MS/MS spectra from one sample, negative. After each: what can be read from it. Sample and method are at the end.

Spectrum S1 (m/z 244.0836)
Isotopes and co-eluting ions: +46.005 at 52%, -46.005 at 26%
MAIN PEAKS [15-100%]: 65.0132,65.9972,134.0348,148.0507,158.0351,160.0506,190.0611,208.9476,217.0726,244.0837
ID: Tentative composition C11H10N5O2-. A better scan would help confirm this. RT 23.9 min. Collision energy 35.

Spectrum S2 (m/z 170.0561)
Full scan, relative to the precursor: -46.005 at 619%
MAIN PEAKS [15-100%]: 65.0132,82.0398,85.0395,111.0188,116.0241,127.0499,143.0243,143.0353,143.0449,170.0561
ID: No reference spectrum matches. No confident formula. Mass differences fit HCN to 143.0449, HNCO to 127.0499, 3 H2O to 116.0241. RT 23.9 min. Collision energy 35.

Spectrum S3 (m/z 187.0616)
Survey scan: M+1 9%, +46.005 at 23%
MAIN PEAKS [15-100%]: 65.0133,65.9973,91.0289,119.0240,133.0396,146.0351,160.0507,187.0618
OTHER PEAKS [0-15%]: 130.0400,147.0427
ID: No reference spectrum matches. No confident formula. Mass differences fit HCN to 160.0507. RT 23.9 min. Collision energy 35.

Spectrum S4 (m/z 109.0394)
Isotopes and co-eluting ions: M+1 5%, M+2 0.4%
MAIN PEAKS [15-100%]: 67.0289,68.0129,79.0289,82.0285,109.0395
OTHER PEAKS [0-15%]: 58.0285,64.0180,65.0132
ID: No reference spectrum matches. No confident formula. Mass differences fit HCN to 82.0285, CH2O to 79.0289, C2H2O to 67.0289. RT 23.9 min. Collision energy 35.

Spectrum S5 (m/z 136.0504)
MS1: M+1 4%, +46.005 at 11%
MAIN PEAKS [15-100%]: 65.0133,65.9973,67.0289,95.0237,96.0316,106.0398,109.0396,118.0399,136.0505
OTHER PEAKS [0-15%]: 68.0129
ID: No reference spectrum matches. No confident formula. Mass differences fit H2O to 118.0399, HCN to 109.0396, CH2O to 106.0398. RT 23.9 min. Collision energy 35.

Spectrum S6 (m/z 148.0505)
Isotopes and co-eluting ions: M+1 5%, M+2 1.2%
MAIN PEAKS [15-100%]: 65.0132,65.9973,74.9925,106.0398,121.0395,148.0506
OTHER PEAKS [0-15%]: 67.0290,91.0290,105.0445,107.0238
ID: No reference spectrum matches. No confident formula. Mass differences fit HCN to 121.0395, C2H2O to 106.0398, HNCO to 105.0445. RT 23.9 min. Collision energy 35.

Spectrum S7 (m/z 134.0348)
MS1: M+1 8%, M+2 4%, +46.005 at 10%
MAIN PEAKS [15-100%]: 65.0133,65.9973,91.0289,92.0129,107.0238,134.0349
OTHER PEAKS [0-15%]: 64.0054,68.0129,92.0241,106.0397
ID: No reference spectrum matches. No confident formula. Mass differences fit HCN to 107.0238, CO to 106.0397, C2H2O to 92.0241, HNCO to 91.0289. RT 24.0 min. Collision energy 35.

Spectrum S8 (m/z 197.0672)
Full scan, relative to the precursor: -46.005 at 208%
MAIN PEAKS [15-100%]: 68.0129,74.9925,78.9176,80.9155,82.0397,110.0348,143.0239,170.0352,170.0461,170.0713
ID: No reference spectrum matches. No confident formula. RT 24.0 min. Collision energy 35.

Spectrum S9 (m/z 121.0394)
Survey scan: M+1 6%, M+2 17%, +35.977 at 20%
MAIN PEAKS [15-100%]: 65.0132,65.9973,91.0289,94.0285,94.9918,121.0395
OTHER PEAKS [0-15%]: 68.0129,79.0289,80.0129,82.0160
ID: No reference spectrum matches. No confident formula. Mass differences fit HCN to 94.0285, CH2O to 91.0289, C2H2O to 79.0289. RT 24.0 min. Collision energy 35.

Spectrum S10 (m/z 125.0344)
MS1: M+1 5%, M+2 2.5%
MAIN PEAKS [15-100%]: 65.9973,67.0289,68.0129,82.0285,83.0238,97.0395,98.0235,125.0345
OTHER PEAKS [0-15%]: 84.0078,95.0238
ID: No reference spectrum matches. No confident formula. Mass differences fit HCN to 98.0235, CO to 97.0395, C2H2O to 83.0238, HNCO to 82.0285. RT 24.0 min. Collision energy 35.

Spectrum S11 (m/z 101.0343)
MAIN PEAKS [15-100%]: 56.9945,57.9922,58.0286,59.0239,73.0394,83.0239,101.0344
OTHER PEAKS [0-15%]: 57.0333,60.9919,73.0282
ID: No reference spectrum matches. No confident formula. Mass differences fit H2O to 83.0239, HNCO to 58.0286. The spectrum may be mixed. RT 24.0 min. Collision energy 35.

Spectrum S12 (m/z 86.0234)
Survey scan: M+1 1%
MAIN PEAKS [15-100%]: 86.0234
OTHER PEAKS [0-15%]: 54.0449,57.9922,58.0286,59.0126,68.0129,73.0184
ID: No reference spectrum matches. No confident formula. Mass differences fit H2O to 68.0129, HCN to 59.0126, CO to 58.0286, C2H4 to 57.9922. RT 24.0 min. Collision energy 35.

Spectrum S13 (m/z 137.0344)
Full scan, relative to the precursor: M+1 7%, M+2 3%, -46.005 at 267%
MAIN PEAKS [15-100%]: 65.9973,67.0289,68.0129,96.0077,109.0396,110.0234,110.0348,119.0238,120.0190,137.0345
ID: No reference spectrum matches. No confident formula. Mass differences fit H2O to 119.0238, HCN to 110.0234, CO to 109.0396. RT 24.0 min. Collision energy 35.

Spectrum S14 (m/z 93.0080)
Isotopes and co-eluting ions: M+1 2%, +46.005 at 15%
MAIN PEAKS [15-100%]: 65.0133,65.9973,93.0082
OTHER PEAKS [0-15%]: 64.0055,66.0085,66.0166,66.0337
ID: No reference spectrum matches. No confident formula. Mass differences fit HCN to 65.9973, CO to 65.0133. RT 24.0 min. Collision energy 35.

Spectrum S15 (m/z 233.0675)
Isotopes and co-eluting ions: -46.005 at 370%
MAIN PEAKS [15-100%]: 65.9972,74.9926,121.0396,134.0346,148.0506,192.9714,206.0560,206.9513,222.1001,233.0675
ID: Tentative composition C10H9N4O3-. A better scan would help confirm this. RT 24.0 min. Collision energy 35.

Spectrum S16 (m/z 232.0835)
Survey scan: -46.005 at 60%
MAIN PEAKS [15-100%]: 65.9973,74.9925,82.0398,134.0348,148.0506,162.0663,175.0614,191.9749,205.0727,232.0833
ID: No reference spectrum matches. No confident formula. Mass differences fit HCN to 205.0727. RT 24.1 min. Collision energy 35.

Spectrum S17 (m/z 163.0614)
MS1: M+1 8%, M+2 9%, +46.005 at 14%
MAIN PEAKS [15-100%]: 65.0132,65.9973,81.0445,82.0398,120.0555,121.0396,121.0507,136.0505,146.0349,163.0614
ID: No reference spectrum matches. No confident formula. Mass differences fit NH3 to 146.0349, HCN to 136.0505, C2H2O to 121.0507, HNCO to 120.0555. Low-mass fragments fit 121.0507 C4H9O4-. RT 24.1 min. Collision energy 35.

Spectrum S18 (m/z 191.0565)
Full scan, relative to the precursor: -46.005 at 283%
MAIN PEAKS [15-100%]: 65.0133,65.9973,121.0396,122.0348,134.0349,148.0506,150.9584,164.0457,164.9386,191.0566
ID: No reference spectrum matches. No confident formula. Mass differences fit HCN to 164.0457, HNCO to 148.0506. RT 24.1 min. Collision energy 35.

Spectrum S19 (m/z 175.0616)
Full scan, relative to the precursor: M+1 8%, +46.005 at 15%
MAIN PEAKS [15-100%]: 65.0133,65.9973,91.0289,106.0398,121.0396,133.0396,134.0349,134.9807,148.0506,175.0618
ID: Tentative composition C7H11O5-. Much of the strong signal is not assigned to this ion. RT 24.1 min. Collision energy 35.

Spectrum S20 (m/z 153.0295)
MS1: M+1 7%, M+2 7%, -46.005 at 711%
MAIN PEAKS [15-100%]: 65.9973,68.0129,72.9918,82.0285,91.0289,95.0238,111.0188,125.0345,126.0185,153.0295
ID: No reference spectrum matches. No confident formula. Mass differences fit HCN to 126.0185, CO to 125.0345, C2H2O to 111.0188. RT 24.1 min. Collision energy 35.

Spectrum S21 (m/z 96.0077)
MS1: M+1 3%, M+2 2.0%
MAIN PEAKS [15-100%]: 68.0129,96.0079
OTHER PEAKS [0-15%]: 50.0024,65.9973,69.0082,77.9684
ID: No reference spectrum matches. No confident formula. Mass differences fit CO to 68.0129, CH2O2 to 50.0024. RT 24.2 min. Collision energy 35.

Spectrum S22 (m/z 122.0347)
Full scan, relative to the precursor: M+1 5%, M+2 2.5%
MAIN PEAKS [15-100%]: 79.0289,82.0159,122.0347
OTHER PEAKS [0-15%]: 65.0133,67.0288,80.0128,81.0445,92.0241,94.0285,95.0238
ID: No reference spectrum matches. No confident formula. Mass differences fit HCN to 95.0238, CH2O to 92.0241, HNCO to 79.0289. RT 24.2 min. Collision energy 35.

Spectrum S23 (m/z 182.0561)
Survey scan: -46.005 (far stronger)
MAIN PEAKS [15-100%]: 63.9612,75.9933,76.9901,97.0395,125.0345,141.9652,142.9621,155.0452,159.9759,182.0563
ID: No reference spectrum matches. No confident formula. Mass differences fit HCN to 155.0452. RT 24.2 min. Collision energy 35.

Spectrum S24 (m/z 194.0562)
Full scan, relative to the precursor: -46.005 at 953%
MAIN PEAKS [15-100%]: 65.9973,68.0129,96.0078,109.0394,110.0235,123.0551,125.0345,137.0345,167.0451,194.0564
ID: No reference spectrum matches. No confident formula. Mass differences fit HCN to 167.0451. RT 24.2 min. Collision energy 35.

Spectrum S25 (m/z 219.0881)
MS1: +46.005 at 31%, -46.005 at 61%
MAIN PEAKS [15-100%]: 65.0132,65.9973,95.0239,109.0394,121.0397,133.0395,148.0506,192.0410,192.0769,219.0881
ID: Possibly a dimer of the ion at 109.0394. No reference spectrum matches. No confident formula. Mass differences fit HCN to 192.0769. RT 24.2 min. Collision energy 35.

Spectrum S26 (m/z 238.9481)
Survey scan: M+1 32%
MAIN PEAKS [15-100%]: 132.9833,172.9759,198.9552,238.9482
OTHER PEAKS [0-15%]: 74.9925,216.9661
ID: Likely inorganic or metal-containing ion. Confidence 0.80. RT 24.2 min. Collision energy 35.

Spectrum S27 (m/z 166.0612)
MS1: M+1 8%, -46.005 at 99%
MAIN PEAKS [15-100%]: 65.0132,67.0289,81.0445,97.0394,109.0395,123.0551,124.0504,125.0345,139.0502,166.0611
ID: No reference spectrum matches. No confident formula. Mass differences fit HCN to 139.0502, C2H2O to 124.0504, HNCO to 123.0551. RT 24.2 min. Collision energy 35.

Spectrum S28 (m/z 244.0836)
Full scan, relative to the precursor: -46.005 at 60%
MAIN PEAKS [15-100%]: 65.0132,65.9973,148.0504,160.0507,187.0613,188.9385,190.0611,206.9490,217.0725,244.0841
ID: Tentative composition C11H10N5O2-. A better scan would help confirm this. RT 24.3 min. Collision energy 35.

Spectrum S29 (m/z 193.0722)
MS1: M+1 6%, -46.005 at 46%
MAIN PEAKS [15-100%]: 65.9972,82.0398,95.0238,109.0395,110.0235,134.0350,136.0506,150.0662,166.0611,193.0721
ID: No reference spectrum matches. No confident formula. Mass differences fit HCN to 166.0611, HNCO to 150.0662. RT 24.3 min. Collision energy 35.

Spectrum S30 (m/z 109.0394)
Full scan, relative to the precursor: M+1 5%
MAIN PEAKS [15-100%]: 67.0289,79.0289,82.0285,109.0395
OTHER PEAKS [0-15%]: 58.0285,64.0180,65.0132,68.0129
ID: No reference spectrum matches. No confident formula. Mass differences fit HCN to 82.0285, CH2O to 79.0289, C2H2O to 67.0289. RT 24.3 min. Collision energy 35.

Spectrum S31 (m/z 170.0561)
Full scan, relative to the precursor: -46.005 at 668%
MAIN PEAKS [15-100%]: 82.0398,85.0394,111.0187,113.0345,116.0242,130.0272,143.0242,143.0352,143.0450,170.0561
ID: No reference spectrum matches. No confident formula. Mass differences fit HCN to 143.0450, 3 H2O to 116.0242. RT 24.3 min. Collision energy 35.

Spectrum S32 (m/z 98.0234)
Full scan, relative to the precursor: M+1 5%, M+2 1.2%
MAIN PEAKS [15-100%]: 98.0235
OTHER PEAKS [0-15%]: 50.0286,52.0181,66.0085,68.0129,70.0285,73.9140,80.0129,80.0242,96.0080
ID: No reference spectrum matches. No confident formula. Mass differences fit H2O to 80.0129, CO to 70.0285, CH2O to 68.0129, CH2O2 to 52.0181. RT 24.3 min. Collision energy 35.

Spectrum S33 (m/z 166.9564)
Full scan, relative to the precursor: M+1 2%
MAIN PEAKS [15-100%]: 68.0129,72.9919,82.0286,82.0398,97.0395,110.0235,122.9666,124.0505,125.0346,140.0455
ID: Likely inorganic or metal-containing ion. A better scan would help confirm this. Confidence 0.78. RT 24.3 min. Collision energy 35.

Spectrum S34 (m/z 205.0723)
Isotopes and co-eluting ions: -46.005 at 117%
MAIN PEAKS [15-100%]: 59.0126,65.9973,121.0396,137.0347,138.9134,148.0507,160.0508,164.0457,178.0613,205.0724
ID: Tentative composition C9H9N4O2-. Possibly formed in the source. RT 24.3 min. Collision energy 35.

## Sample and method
MS platform: Q Exactive
Method: HILIC negative mode DDA
Run type: pooled QC
Run details: chromatography: HILIC; SeQuant ZIC- pHILIC (150 x 2.1mm,5um); material: Marine particulate matter
Study: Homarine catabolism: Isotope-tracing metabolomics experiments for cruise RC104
